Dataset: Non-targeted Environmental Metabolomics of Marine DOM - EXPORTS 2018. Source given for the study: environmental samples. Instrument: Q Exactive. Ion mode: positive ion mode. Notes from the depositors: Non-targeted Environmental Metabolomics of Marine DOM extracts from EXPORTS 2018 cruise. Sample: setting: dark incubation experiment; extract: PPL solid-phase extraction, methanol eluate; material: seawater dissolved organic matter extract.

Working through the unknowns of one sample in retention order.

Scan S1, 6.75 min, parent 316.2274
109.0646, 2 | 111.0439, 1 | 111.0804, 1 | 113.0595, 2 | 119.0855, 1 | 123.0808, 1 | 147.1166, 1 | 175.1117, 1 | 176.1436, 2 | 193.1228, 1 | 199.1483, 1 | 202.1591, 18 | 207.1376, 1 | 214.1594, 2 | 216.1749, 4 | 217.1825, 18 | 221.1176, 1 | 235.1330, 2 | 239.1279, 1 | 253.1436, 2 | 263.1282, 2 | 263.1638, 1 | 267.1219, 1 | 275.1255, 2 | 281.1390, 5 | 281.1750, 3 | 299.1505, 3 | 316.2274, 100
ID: Main product ions: 216.1749 C15H22N+, 202.1591 C14H20N+. Ion C20H30NO2+, likely [M+H]+ of C20H29NO2; structure open.

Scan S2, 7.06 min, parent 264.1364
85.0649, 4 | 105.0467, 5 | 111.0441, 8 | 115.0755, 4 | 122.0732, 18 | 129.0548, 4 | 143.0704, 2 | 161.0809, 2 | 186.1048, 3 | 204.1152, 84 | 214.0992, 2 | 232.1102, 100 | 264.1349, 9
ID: Losses from the precursor: CH4O to 232.1102, C2H4O2 to 204.1152. Fragments: 232.1102 C11H19ClNO2+, 204.1152 C10H19ClNO+, 122.0732 C5H13ClN+. Best ion formula, uncertain: C12H23ClNO3+.

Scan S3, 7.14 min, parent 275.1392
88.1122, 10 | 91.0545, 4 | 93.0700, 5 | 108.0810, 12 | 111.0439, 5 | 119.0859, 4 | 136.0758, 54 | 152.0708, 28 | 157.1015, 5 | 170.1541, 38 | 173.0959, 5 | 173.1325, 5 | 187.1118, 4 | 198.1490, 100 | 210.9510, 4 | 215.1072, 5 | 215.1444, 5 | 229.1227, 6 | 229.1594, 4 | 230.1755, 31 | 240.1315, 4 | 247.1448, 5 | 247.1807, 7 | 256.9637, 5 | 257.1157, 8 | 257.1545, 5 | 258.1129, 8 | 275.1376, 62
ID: By mass alone: 152.0708 C8H10NO2+, 136.0758 C8H10NO+, 108.0810 C7H10N+. Possible markers: 136.0758 (tyrosine immonium). Formula: undetermined. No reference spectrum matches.

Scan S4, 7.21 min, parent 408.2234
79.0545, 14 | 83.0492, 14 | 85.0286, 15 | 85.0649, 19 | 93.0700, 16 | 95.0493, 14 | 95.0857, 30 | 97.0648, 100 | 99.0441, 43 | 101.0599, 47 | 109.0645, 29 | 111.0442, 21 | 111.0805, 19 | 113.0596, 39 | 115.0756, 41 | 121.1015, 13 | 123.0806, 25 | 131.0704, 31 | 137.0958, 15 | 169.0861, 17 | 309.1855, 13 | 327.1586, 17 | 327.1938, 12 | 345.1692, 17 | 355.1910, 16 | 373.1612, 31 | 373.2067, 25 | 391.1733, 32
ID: Fragments: 101.0599 C5H9O2+, 97.0648 C6H9O+. Ion C18H34NO9+, likely [M+NH4]+ of C18H30O9; structure open.

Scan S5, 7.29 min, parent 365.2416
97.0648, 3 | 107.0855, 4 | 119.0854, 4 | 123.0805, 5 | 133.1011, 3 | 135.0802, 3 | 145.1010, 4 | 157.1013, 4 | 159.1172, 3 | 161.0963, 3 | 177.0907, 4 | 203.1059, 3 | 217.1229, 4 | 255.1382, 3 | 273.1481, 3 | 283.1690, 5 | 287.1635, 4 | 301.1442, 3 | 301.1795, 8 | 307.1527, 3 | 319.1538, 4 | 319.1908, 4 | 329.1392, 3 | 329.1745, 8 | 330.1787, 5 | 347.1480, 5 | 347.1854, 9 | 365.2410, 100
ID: Ion formula C18H34N2NaO4+; adduct and structure open. This ion alone may not settle the call.

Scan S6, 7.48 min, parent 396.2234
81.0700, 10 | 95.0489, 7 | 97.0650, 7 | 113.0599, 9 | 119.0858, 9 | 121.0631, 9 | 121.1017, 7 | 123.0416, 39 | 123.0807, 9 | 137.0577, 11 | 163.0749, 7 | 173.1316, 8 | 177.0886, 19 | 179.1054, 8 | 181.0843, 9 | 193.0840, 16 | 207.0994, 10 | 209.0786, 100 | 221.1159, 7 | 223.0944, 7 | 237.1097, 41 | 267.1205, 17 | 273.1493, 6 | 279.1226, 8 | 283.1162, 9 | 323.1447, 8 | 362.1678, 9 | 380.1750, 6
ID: Best ion formula, uncertain: C17H34NO9+. This ion alone may not settle the call. Much of the strong signal is not assigned to this ion.

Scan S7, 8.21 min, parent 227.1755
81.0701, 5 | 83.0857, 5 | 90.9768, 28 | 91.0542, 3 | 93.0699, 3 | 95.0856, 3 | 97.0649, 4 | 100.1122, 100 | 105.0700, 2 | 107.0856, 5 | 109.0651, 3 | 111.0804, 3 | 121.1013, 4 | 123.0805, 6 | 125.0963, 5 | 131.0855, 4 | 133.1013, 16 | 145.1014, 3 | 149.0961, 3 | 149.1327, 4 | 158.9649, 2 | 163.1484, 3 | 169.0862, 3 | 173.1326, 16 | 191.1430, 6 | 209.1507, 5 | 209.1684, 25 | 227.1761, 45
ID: Assigned ions: 133.1013 C10H13+, 125.0963 C8H13O+, 107.0856 C8H11+, 100.1122 C6H14N+, 83.0857 C6H11+, 81.0701 C6H9+. Ion C12H23N2O2+, likely [M+H]+ of C12H22N2O2; structure open.
Structure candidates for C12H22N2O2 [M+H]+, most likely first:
- 1,8-diazacyclotetradecane-2,7-dione, O=C1CCCCC(=O)NCCCCCCN1, p=0.46
- none of these, p=0.54

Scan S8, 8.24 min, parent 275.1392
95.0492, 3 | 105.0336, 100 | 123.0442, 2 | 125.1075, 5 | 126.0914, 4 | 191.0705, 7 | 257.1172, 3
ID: Main product ions: 191.0705 C11H11O3+, 125.1075 C7H13N2+, 105.0336 C7H5O+. Best ion formula, uncertain: C15H19N2O3+.
